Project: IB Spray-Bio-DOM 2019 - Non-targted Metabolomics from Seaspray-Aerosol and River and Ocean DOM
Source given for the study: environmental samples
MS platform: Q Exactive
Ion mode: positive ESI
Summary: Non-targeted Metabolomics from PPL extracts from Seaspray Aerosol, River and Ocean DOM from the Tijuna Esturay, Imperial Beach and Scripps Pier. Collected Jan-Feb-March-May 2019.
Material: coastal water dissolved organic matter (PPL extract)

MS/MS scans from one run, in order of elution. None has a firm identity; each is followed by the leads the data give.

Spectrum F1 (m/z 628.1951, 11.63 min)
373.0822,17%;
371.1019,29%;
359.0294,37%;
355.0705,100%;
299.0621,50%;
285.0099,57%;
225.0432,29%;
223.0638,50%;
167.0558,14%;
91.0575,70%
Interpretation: Likely siloxane background ion.

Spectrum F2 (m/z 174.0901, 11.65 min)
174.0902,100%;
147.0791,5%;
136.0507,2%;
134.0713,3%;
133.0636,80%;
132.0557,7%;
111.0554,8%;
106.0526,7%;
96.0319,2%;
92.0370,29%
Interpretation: Fragments with one fitting formula: 132.0557 C7H6N3+.

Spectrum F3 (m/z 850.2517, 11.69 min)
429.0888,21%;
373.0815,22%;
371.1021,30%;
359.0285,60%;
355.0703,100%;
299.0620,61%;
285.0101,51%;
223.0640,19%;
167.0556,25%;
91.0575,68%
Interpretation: Likely siloxane background ion.

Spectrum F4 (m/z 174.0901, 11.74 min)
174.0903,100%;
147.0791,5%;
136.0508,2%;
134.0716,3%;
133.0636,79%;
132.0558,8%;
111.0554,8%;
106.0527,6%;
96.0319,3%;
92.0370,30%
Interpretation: Fragments with one fitting formula: 132.0558 C7H6N3+.

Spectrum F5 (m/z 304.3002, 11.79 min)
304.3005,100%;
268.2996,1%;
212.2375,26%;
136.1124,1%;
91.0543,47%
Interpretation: C21H38N+; most likely C21H38N as [M]+. No structure assigned.
Peak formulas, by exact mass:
- 91.0543 C7H7+
- 212.2375 C14H30N+ (loss of C7H8)
- 304.3005 precursor
Candidates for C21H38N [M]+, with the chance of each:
- Benzododecinium, CCCCCCCCCCCC[N+](C)(C)Cc1ccccc1, p=30%
- benzyl-dodecan-2-yl-dimethylazanium, CCCCCCCCCCC(C)[N+](C)(C)Cc1ccccc1, p=5%
- none of these, p=65%

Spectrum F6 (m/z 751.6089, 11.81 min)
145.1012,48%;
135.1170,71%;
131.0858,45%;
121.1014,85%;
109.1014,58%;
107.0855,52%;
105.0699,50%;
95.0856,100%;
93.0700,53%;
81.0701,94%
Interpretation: Tentative formulas, best first: C45H83O8+, score 0.87. If right, neutral C45H82O8, [M+H]+. Under C45H83O8+: main product ions: 145.1012 C11H13+, 135.1170 C10H15+, 131.0858 C10H11+, 121.1014 C9H13+, 109.1014 C8H13+, 107.0855 C8H11+, 105.0699 C8H9+, 95.0856 C7H11+, 93.0700 C7H9+, 81.0701 C6H9+.

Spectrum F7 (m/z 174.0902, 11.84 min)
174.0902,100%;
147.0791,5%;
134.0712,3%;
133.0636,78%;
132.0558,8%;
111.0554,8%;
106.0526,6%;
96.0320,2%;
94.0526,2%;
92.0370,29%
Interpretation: Fragments with one fitting formula: 132.0558 C7H6N3+.

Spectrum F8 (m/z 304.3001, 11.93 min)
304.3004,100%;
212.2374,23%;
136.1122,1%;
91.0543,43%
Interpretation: C21H38N+; most likely C21H38N as [M]+. No structure assigned. Class: Benzene and substituted derivatives.
Peak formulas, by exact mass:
- 91.0543 C7H7+
- 212.2374 C14H30N+ (loss of C7H8)
- 304.3004 precursor
Candidates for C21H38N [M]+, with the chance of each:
- Benzododecinium, CCCCCCCCCCCC[N+](C)(C)Cc1ccccc1, p=30%
- benzyl-dodecan-2-yl-dimethylazanium, CCCCCCCCCCC(C)[N+](C)(C)Cc1ccccc1, p=5%
- none of these, p=65%

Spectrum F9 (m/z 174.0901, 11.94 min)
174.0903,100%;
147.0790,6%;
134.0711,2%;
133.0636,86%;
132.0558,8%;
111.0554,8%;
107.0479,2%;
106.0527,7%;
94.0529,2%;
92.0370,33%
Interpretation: Fragments with one fitting formula: 132.0558 C7H6N3+.

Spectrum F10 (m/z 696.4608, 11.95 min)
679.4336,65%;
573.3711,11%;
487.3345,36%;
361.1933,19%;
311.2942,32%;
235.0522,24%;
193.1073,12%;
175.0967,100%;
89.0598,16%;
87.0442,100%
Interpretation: Losses from the precursor: NH3 to 679.4336. Tentative formulas, best first: C38H67NO8P+, score 0.88; C43H63NNaO5+, score 0.11. Under C38H67NO8P+: fragments: 679.4336 C38H64O8P+, 487.3345 C30H48O3P+, 361.1933 C21H30O3P+, 311.2942 C20H39O2+, 235.0522 C12H12O3P+, 193.1073 C8H17O5+, 175.0967 C8H15O4+, 87.0442 C4H7O2+.

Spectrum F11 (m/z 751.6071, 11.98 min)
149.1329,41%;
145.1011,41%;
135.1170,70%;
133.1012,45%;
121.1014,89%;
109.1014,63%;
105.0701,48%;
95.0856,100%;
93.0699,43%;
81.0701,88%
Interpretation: Fragments with one fitting formula: 149.1329 C11H17+, 145.1011 C11H13+, 135.1170 C10H15+, 133.1012 C10H13+, 121.1014 C9H13+, 109.1014 C8H13+, 105.0701 C8H9+, 95.0856 C7H11+, 93.0699 C7H9+, 81.0701 C6H9+.

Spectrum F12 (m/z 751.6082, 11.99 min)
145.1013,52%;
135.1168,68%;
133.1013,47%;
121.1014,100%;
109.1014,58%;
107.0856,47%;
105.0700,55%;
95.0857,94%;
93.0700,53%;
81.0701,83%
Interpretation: Tentative formulas, best first: C45H83O8+, score 0.85. If right, neutral C45H82O8, [M+H]+. Under C45H83O8+: peaks explained: 145.1013 C11H13+, 135.1168 C10H15+, 133.1013 C10H13+, 121.1014 C9H13+, 109.1014 C8H13+, 107.0856 C8H11+, 105.0700 C8H9+, 95.0857 C7H11+, 93.0700 C7H9+, 81.0701 C6H9+.

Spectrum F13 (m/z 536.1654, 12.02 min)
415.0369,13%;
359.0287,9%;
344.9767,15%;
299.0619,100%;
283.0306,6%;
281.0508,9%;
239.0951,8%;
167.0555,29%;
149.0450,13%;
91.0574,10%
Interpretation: Likely siloxane background ion.

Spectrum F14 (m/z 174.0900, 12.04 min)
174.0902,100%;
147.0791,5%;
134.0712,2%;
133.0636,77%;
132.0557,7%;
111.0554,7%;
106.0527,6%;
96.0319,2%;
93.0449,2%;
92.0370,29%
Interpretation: Fragments with one fitting formula: 132.0557 C7H6N3+.

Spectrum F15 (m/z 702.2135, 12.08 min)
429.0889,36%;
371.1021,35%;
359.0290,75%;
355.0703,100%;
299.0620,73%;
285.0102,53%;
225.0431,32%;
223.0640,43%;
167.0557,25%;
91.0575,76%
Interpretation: Likely siloxane background ion.

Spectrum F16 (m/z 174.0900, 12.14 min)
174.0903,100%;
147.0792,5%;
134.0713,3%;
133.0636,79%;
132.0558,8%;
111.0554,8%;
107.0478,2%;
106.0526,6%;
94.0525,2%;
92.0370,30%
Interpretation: Fragments with one fitting formula: 132.0558 C7H6N3+.

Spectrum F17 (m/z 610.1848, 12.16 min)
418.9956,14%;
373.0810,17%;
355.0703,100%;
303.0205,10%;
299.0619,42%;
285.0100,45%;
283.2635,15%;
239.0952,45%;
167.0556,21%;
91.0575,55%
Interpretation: Likely siloxane background ion.

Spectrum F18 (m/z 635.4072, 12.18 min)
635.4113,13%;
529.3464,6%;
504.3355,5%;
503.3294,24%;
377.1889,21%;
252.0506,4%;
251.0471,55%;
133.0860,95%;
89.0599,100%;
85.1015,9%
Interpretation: Fragments with one fitting formula: 133.0860 C6H13O3+, 89.0599 C4H9O2+, 85.1015 C6H13+. Often a marker: 133.0860 (polyethylene glycol unit), 89.0599 (polyethylene glycol unit); isomers are possible.

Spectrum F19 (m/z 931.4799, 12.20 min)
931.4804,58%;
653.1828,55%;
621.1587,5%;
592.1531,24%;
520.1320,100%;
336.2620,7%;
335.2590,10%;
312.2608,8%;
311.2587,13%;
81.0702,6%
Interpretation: Fragments with one fitting formula: 81.0702 C6H9+.

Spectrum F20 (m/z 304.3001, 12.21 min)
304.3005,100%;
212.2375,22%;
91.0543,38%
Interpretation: C21H38N+; most likely C21H38N as [M]+. No structure assigned.
Peak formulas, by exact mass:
- 91.0543 C7H7+
- 212.2375 C14H30N+ (loss of C7H8)
- 304.3005 precursor
Candidates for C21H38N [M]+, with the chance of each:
- Benzododecinium, CCCCCCCCCCCC[N+](C)(C)Cc1ccccc1, p=30%
- benzyl-dodecan-2-yl-dimethylazanium, CCCCCCCCCCC(C)[N+](C)(C)Cc1ccccc1, p=5%
- none of these, p=65%

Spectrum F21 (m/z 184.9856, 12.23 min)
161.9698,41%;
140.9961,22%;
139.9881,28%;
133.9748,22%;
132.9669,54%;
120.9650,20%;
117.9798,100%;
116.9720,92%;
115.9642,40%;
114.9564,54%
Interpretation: Likely inorganic or metal-containing ion.

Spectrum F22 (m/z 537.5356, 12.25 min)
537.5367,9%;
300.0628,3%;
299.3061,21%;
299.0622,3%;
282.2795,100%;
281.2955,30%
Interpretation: [M+H]+ of C34H68N2O2; probably N-[2-(hexadecanoylamino)ethyl]hexadecanamide, CCCCCCCCCCCCCCCC(=O)NCCNC(=O)CCCCCCCCCCCCCCC or a near isomer. Class: Fatty Acyls.
Peak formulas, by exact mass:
- 281.2955 C18H37N2+
- 282.2795 C18H36NO+
- 299.3061 C18H39N2O+
- 537.5367 precursor
Candidates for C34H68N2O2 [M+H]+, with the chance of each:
- N-[2-(hexadecanoylamino)ethyl]hexadecanamide, CCCCCCCCCCCCCCCC(=O)NCCNC(=O)CCCCCCCCCCCCCCC, p=73%
- 2-hexyl-N-[2-(2-hexyldecanoylamino)ethyl]decanamide, CCCCCCCCC(CCCCCC)C(=O)NCCNC(=O)C(CCCCCC)CCCCCCCC, p=4%
- none of these, p=23%

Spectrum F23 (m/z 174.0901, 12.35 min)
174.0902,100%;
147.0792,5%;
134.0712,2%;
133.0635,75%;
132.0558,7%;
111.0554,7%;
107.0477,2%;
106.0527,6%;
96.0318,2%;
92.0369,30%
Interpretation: Fragments with one fitting formula: 132.0558 C7H6N3+.

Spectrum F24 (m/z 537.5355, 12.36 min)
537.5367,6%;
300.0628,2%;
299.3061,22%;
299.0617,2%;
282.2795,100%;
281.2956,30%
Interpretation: [M+H]+ of C34H68N2O2; probably N-[2-(hexadecanoylamino)ethyl]hexadecanamide, CCCCCCCCCCCCCCCC(=O)NCCNC(=O)CCCCCCCCCCCCCCC or a near isomer. Class: Fatty Acyls.
Peak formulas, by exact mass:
- 281.2956 C18H37N2+
- 282.2795 C18H36NO+
- 299.3061 C18H39N2O+
- 537.5367 precursor
Candidates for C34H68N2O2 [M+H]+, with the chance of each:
- N-[2-(hexadecanoylamino)ethyl]hexadecanamide, CCCCCCCCCCCCCCCC(=O)NCCNC(=O)CCCCCCCCCCCCCCC, p=73%
- 2-hexyl-N-[2-(2-hexyldecanoylamino)ethyl]decanamide, CCCCCCCCC(CCCCCC)C(=O)NCCNC(=O)C(CCCCCC)CCCCCCCC, p=4%
- none of these, p=23%

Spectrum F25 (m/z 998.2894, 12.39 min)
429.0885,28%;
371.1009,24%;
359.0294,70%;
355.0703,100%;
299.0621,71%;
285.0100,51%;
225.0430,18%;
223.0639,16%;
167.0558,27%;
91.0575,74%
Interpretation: Likely siloxane background ion.

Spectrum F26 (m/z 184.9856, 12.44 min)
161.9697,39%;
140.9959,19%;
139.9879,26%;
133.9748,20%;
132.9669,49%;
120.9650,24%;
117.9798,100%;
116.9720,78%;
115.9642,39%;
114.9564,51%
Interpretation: Likely inorganic or metal-containing ion.

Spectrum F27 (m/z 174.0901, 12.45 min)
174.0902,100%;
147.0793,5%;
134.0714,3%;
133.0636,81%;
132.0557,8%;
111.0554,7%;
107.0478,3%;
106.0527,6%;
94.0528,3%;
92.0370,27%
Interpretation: Fragments with one fitting formula: 132.0557 C7H6N3+.

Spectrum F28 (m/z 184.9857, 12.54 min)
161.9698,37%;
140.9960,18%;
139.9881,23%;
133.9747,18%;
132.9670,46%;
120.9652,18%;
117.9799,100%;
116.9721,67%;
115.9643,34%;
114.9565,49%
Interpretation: Likely inorganic or metal-containing ion.

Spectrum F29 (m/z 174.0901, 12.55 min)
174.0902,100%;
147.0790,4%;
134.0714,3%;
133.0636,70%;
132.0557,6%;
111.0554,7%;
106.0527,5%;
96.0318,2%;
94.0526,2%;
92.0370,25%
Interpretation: Fragments with one fitting formula: 132.0557 C7H6N3+.

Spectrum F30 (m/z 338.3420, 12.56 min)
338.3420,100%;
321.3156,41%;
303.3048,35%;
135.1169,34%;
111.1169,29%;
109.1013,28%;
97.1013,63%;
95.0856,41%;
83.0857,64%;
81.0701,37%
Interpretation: C22H44NO+; most likely C22H43NO as [M+H]+. No structure assigned.
Peak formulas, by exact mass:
- 81.0701 C6H9+
- 83.0857 C6H11+
- 95.0856 C7H11+
- 97.1013 C7H13+
- 109.1013 C8H13+
- 111.1169 C8H15+
- 135.1169 C10H15+
- 303.3048 C22H39+ (loss of H2O + NH3)
- 321.3156 C22H41O+ (loss of NH3)
- 338.3420 precursor

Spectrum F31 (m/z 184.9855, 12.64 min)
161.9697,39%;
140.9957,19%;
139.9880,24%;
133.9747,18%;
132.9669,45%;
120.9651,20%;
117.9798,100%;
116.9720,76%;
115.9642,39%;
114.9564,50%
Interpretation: Likely inorganic or metal-containing ion.

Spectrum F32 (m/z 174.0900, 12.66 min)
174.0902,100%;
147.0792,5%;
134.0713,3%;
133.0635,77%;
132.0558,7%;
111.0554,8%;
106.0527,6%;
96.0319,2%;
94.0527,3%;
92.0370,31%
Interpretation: Fragments with one fitting formula: 132.0558 C7H6N3+.

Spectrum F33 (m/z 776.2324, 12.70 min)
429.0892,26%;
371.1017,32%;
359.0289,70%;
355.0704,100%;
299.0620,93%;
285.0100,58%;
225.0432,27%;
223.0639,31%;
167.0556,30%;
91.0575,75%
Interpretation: Likely siloxane background ion.

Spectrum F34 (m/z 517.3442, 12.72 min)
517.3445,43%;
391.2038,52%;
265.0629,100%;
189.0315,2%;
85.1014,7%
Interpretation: Best ion formula, uncertain: C31H50O4P+. Class: Organic phosphoric acids and derivatives.
Peak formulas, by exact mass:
- 85.1014 C6H13+
- 265.0629 C13H14O4P+
- 391.2038 C22H32O4P+ (loss of C9H18)
- 517.3445 precursor
